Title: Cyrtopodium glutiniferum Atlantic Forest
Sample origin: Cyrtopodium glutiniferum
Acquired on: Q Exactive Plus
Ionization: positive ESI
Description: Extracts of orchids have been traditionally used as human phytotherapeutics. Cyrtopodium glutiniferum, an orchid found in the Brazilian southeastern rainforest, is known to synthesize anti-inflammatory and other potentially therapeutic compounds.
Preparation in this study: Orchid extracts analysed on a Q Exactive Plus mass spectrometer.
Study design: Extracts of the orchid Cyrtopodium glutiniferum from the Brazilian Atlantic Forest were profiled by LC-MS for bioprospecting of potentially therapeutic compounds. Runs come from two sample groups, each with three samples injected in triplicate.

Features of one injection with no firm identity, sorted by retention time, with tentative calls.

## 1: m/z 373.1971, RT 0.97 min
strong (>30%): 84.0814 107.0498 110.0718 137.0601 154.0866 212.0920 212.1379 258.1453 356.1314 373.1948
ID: By mass alone: 154.0866 C8H12NO2+, 110.0718 C5H8N3+, 107.0498 C7H7O+, 84.0814 C5H10N+. Often a marker: 110.0718 (histidine immonium), 84.0814 (lysine or pipecolate immonium); isomers are possible. Formula: undetermined. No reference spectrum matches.

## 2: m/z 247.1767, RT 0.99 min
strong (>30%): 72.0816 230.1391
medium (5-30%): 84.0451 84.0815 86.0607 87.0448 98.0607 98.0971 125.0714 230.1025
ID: By mass alone: 125.0714 C6H9N2O+, 98.0971 C6H12N+, 98.0607 C5H8NO+, 86.0607 C4H8NO+, 84.0815 C5H10N+, 84.0451 C4H6NO+, 72.0816 C4H10N+. Often a marker: 84.0815 (lysine or pipecolate immonium), 84.0451 (glutamate or glutamine fragment); isomers are possible. Formula: undetermined. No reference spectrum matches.

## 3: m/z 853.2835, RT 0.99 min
strong (>30%): 85.0291 [C4H5O2+] 109.0289 [C6H5O2+] 127.0394 [C6H7O3+] 145.0499 [C6H9O4+] 163.0605 [C6H11O5+] 187.0605 [C8H11O5+] 205.0711 [C8H13O6+] 325.1137 [C12H21O10+]
medium (5-30%): 69.0343 [C4H5O+] 97.0291 [C5H5O2+]
ID: Best ion formula, uncertain: C32H53O26+. Estimated probability 0.79.

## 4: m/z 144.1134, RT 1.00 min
strong (>30%): 70.0659 [C4H8N+] 84.0815 [C5H10N+]
medium (5-30%): 57.0456 [C2H5N2+] 71.0499 [C4H7O+] 71.0693 85.0292 144.1135 [precursor]
weak (<5%): 69.0342 [C4H5O+] 99.0447 126.1032 [C6H12N3+]
ID: Ion C6H14N3O+, likely [M+H]+ of C6H13N3O; structure open. Estimated probability 0.76.

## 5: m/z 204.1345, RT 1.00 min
strong (>30%): 70.0659 [C4H8N+] 72.0452 [C3H6NO+] 85.0291 [C4H5O2+] 113.0715 [C5H9N2O+] 159.0768 [C6H11N2O3+]
medium (5-30%): 97.0291 [C5H5O2+] 109.0289 [C6H5O2+] 114.0555 [C5H8NO2+] 115.0872 [C5H11N2O+] 127.0395
ID: Best ion formula, uncertain: C8H18N3O3+. Estimated probability 0.65.

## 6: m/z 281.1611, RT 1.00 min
strong (>30%): 70.0659 [C4H8N+] 107.0497 [C7H7O+] 116.0711 [C5H10NO2+] 175.1194 [C6H15N4O2+] 281.1619 [precursor]
medium (5-30%): 60.0565 130.0980 [C5H12N3O+] 150.0779 158.0926 [C6H12N3O2+] 175.1430
ID: Ion C13H21N4O3+, likely [M+H]+ of C13H20N4O3; structure open. Likely class: Carboxylic acids and derivatives. Estimated probability 0.85.
Possible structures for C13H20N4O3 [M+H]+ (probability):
NC(N)=NCCCC(NCc1ccccc1O)C(=O)O (0.10)
other (0.90)

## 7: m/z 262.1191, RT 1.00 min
strong (>30%): 107.0497 [C7H7O+] 110.0718 [C5H8N3+] 156.0772 [C6H10N3O2+]
medium (5-30%): 72.0817 [C4H10N+] 108.0531 111.0753 157.0812 216.1240 244.1185 262.1206 [precursor]
ID: Tentatively O=C(O)C(Cc1cnc[nH]1)NCc1ccc(O)cc1 (C13H15N3O3, [M+H]+). Likely class: Carboxylic acids and derivatives. Estimated probability 0.57.
Possible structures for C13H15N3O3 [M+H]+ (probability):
O=C(O)C(Cc1cnc[nH]1)NCc1ccc(O)cc1 (0.57)
O=C(O)C(Cc1cnc[nH]1)NCc1ccccc1O (0.09)
other (0.34)

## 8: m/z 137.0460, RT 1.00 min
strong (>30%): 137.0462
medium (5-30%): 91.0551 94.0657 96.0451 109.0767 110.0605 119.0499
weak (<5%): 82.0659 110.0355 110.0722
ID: Ion C5H5N4O+, likely [M+H]+ of C5H4N4O; structure open.

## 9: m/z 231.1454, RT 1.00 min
strong (>30%): 123.0922 [C7H11N2+] 213.1239
medium (5-30%): 70.0659 [C4H8N+] 100.0764 [C5H10NO+] 101.0797 124.0958 158.0816 [C7H12NO3+] 168.1024 195.1131 214.1271
ID: Best ion formula, uncertain: C9H19N4O3+. This spectrum alone may not be enough to confirm it. Estimated probability 0.67.

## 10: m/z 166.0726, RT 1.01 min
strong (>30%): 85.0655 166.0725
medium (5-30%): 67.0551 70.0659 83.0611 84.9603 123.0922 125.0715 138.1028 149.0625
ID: Best ion formula, uncertain: C6H8N5O+. This spectrum alone may not be enough to confirm it. Some main peaks are unassigned, so the spectrum may be mixed.

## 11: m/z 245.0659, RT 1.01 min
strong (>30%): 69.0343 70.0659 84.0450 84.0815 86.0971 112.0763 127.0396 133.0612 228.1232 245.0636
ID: Precursor loses C6H8O6 to 69.0343. By mass alone: 127.0396 C6H7O3+, 84.0450 C4H6NO+, 70.0659 C4H8N+, 69.0343 C4H5O+. Often a marker: 84.0450 (glutamate or glutamine fragment), 70.0659 (proline immonium); isomers are possible. Formula: undetermined. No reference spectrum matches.

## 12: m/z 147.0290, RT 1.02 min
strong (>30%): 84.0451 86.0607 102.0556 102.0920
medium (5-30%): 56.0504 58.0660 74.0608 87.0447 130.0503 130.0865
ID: Best ion formula, uncertain: C5H7O5+. This spectrum alone may not be enough to confirm it. Some main peaks are unassigned, so the spectrum may be mixed.

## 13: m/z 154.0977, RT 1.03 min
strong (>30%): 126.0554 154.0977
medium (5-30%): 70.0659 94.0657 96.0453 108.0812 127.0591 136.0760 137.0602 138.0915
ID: Composition C7H12N3O+; not identified further.

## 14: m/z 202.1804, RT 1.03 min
strong (>30%): 102.0920 [C5H12NO+] 202.1806 [precursor]
medium (5-30%): 62.0609 [C2H8NO+] 70.0659 [C4H8N+] 84.0815 [C5H10N+] 85.0654 [C5H9O+] 98.0607 [C5H8NO+] 130.0502 140.1074 [C8H14NO+] 142.0865
ID: [M+H]+ of C11H23NO2; a weak lead is 4-Hydroxy-1-(2-hydroxyethyl)-2,2,6,6-tetramethylpiperidine, CC1(C)CC(O)CC(C)(C)N1CCO or something close to it. Estimated probability 0.51.
Possible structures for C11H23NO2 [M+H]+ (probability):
4-Hydroxy-1-(2-hydroxyethyl)-2,2,6,6-tetramethylpiperidine, CC1(C)CC(O)CC(C)(C)N1CCO (0.23)
other (0.77)

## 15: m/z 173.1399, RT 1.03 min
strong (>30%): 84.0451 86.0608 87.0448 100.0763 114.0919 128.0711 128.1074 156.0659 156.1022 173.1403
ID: Best ion formula, uncertain: C7H17N4O+.

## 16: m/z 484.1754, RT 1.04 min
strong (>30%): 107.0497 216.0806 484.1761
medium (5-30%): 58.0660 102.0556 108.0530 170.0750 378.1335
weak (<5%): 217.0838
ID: By mass alone: 107.0497 C7H7O+, 102.0556 C4H8NO2+. Candidate ion formulas, none certain: C21H30N3O8S+, score 0.24. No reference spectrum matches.

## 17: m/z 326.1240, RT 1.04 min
strong (>30%): 123.0445 [C7H7O2+] 136.0760 [C8H10NO+] 148.0759 [C9H10NO+] 308.1133 [C15H18NO6+] 326.1239 [precursor]
medium (5-30%): 107.0496 [C7H7O+] 119.0496 [C8H7O+] 165.0549 [C9H9O3+] 182.0816 [C9H12NO3+] 280.1185 [C14H18NO5+]
ID: [M+H-H2O]+ of C15H21NO8; probably N-Fructosyl tyrosine, O=C(O)C(Cc1ccc(O)cc1)NCC1(O)OC(CO)C(O)C1O or a near isomer. Likely class: Carboxylic acids and derivatives. Estimated probability 0.72.
Possible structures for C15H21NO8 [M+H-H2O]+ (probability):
N-Fructosyl tyrosine, O=C(O)C(Cc1ccc(O)cc1)NCC1(O)OC(CO)C(O)C1O (0.25)
N-(1-deoxy-fructopyranos-1-yl)-tyrosine betaine, O=C(O)C(Cc1ccc(O)cc1)NCC1(O)OCC(O)C(O)C1O (0.12)
O=C(O)C(Cc1ccc(O)cc1)NCC(=O)C(O)C(O)C(O)CO (0.08)
O=C(O)C(Cc1ccc(O)cc1)NC1(CO)OC(CO)C(O)C1O (0.07)
other (0.48)

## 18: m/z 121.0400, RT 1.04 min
strong (>30%): 93.0453 [C5H5N2+] 121.0401 [precursor]
weak (<5%): 66.0346 [C4H4N+] 94.0486
ID: Ion C6H5N2O+, likely [M+H]+ of C6H4N2O; structure open. Estimated probability 0.78.

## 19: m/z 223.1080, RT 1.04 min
strong (>30%): 178.0866 [C10H12NO2+] 206.1025 223.1080 [precursor]
medium (5-30%): 74.0608 [C3H8NO+] 86.0607 [C4H8NO+] 97.0290 [C5H5O2+] 108.0813 [C7H10N+] 161.0600 [C10H9O2+] 188.0919 206.0815 [C11H12NO3+]
ID: Ion C11H15N2O3+, likely [M+H]+ of C11H14N2O3; structure open. Estimated probability 0.83.

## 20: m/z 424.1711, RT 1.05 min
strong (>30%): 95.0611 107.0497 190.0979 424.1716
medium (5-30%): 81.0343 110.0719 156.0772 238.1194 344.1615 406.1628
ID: Precursor loses H2O to 406.1628. By mass alone: 156.0772 C6H10N3O2+, 110.0719 C5H8N3+, 107.0497 C7H7O+, 95.0611 C5H7N2+, 81.0343 C5H5O+. Often a marker: 110.0719 (histidine immonium); isomers are possible. Candidate ion formulas, none certain: C19H26N3O8+, score 0.36. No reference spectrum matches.

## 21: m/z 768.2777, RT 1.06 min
strong (>30%): 85.0291 [C4H5O2+] 109.0290 [C6H5O2+] 127.0395 [C6H7O3+] 187.0606 [C8H11O5+] 205.0712 [C8H13O6+]
medium (5-30%): 69.0343 [C4H5O+] 81.0342 [C5H5O+] 97.0291 [C5H5O2+] 145.0499 [C6H9O4+] 349.1140 [C14H21O10+]
ID: [M+NH4]+ of C28H46O23; a weak lead is CC(=O)OCC1OC(O)C(O)C(OC2OC(CO)C(O)C(OC3OC(CO)C(O)C(OC(C)=O)C3OC3OC(CO)C(O)C(O)C3O)C2O)C1O or something close to it. Likely class: Organooxygen compounds. Estimated probability 0.51.

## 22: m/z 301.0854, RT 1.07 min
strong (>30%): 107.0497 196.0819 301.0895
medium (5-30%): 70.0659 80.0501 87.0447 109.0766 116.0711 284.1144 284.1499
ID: By mass alone: 116.0711 C5H10NO2+, 109.0766 C6H9N2+, 107.0497 C7H7O+, 87.0447 C4H7O2+, 80.0501 C5H6N+, 70.0659 C4H8N+. Often a marker: 70.0659 (proline immonium); isomers are possible. Formula: undetermined. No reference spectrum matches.

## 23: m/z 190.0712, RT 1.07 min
strong (>30%): 84.0451 [C4H6NO+] 130.0503 [C5H8NO3+] 144.1023
medium (5-30%): 84.0815 [C5H10N+] 87.0448 [C4H7O2+] 98.0971 102.0556 [C4H8NO2+] 112.0762 [C6H10NO+] 130.0868 148.0608 [C5H10NO4+]
ID: Tentatively N-acetyl-dl-glutamic acid, CC(=O)NC(CCC(=O)O)C(=O)O (C7H11NO5, [M+H]+). Likely class: Carboxylic acids and derivatives. Estimated probability 0.55.
Possible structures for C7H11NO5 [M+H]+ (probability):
N-acetyl-dl-glutamic acid, CC(=O)NC(CCC(=O)O)C(=O)O (0.55)
other (0.45)

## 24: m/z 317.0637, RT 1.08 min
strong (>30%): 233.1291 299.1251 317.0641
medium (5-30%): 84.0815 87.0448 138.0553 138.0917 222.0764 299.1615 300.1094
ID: By mass alone: 138.0917 C8H12NO+, 138.0553 C7H8NO2+, 87.0448 C4H7O2+, 84.0815 C5H10N+. Often a marker: 84.0815 (lysine or pipecolate immonium); isomers are possible. Formula: undetermined. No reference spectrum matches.

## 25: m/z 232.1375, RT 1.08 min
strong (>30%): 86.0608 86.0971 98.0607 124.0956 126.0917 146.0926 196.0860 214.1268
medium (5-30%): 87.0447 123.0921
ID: Best ion formula, uncertain: C10H19N2O4+. The selected precursor is its M+1 isotope peak. Estimated probability 0.78.

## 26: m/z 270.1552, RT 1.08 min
strong (>30%): 70.0659 85.0291 [C4H5O2+] 91.0396 [C3H7O3+] 107.0497 [C7H7O+] 127.0395 [C6H7O3+] 146.0815 163.0605 180.0635 193.0975 211.1081
ID: Best ion formula, uncertain: C10H24NO7+. Estimated probability 0.59.

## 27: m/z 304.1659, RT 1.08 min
strong (>30%): 95.0610 [C5H7N2+] 107.0497 [C7H7O+] 260.1765 [C15H22N3O+]
medium (5-30%): 70.0659 [C4H8N+] 72.0815 [C4H10N+] 84.0815 [C5H10N+] 130.0867 [C6H12NO2+] 201.1029 [C12H13N2O+] 261.1805 286.1298
ID: Best ion formula, uncertain: C16H22N3O3+. This spectrum alone may not be enough to confirm it. Estimated probability 0.60.
Possible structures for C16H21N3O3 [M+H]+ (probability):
tryptophylvaline, CC(C)C(NC(=O)C(N)Cc1c[nH]c2ccccc12)C(=O)O (0.39)
other (0.61)

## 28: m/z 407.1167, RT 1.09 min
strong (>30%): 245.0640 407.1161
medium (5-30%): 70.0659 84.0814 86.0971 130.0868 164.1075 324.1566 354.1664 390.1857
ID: Precursor loses C6H10O5 to 245.0640. By mass alone: 164.1075 C10H14NO+, 130.0868 C6H12NO2+, 86.0971 C5H12N+, 84.0814 C5H10N+, 70.0659 C4H8N+. Often a marker: 86.0971 (leucine or isoleucine immonium), 84.0814 (lysine or pipecolate immonium), 70.0659 (proline immonium); isomers are possible. Formula: undetermined. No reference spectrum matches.

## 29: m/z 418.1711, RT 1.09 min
strong (>30%): 137.0601 [C8H9O2+] 264.1085 [C10H18NO7+]
medium (5-30%): 70.0660 [C4H8N+] 84.0816 [C5H10N+] 85.0292 [C4H5O2+] 86.0970 [C5H12N+] 144.0660 [C6H10NO3+] 154.0865 [C8H12NO2+] 246.0979 [C10H16NO6+] 418.1716 [precursor]
ID: Ion C18H28NO10+, likely [M+H]+ of C18H27NO10; structure open. Estimated probability 0.82.

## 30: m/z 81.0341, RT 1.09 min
strong (>30%): 81.0342 [precursor]
medium (5-30%): 53.0395 [C4H5+]
weak (<5%): 51.0239 [C4H3+] 53.0030 54.0428 55.0186 [C3H3O+] 55.0551 65.0395 67.0425 79.0549
ID: Best ion formula, uncertain: C5H5O+. Estimated probability 0.75.

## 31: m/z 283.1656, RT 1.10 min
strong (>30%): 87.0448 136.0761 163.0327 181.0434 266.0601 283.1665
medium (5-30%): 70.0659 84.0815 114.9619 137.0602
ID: Best ion formula, uncertain: C14H23N2O4+. This scan alone may not settle the call.

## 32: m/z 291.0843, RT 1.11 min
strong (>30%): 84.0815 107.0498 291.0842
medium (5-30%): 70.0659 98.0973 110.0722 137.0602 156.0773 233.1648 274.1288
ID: By mass alone: 156.0773 C6H10N3O2+, 110.0722 C5H8N3+, 107.0498 C7H7O+, 98.0973 C6H12N+, 84.0815 C5H10N+, 70.0659 C4H8N+. Often a marker: 110.0722 (histidine immonium), 84.0815 (lysine or pipecolate immonium), 70.0659 (proline immonium); isomers are possible. Formula: undetermined. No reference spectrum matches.

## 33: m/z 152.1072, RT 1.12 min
strong (>30%): 108.0813 [C7H10N+] 152.1073 [precursor]
medium (5-30%): 107.0610 134.0605
weak (<5%): 93.0578 108.0450 [C6H6NO+] 109.0846 124.0763 [C7H10NO+] 135.0555 135.0919
ID: Ion C9H14NO+, likely [M+H]+ of C9H13NO; structure open. Estimated probability 0.81.

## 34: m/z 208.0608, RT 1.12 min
strong (>30%): 162.0553 [C9H8NO2+] 163.0590 208.0605 [precursor]
medium (5-30%): 85.0291 [C4H5O2+] 87.0448 [C4H7O2+] 136.0621 150.0553 [C8H8NO2+] 153.0411 191.0823 191.1182
ID: Ion C10H10NO4+, likely [M+H]+ of C10H9NO4; structure open. Estimated probability 0.80.
